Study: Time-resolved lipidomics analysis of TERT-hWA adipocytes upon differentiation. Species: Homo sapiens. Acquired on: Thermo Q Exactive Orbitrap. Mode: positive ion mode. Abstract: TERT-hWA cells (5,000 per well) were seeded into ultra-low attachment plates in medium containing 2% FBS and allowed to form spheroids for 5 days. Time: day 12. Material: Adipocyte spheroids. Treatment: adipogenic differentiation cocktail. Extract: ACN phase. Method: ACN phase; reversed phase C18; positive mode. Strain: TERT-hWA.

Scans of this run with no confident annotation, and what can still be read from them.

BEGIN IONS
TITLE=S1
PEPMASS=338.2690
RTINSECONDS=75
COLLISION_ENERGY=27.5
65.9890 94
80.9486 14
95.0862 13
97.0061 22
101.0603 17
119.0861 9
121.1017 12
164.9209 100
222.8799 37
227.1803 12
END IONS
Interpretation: The ion is C20H36NO3+. This ion alone may not settle the call. Much of the strong signal is not assigned to this ion.

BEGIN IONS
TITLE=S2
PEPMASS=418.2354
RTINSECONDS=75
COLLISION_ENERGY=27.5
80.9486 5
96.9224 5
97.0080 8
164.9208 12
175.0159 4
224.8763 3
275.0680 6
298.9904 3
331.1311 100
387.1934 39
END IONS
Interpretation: Losses from the precursor: CH5N to 387.1934. Candidate ion formulas, none certain: C20H37NO6P+, score 0.48.

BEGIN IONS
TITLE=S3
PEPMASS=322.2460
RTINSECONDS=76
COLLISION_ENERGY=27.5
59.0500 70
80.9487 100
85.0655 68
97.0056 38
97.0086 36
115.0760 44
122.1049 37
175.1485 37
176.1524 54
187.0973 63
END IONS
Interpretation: The ion is C20H33O3+. The selected precursor is its M+1 isotope peak. The spectrum may be mixed.
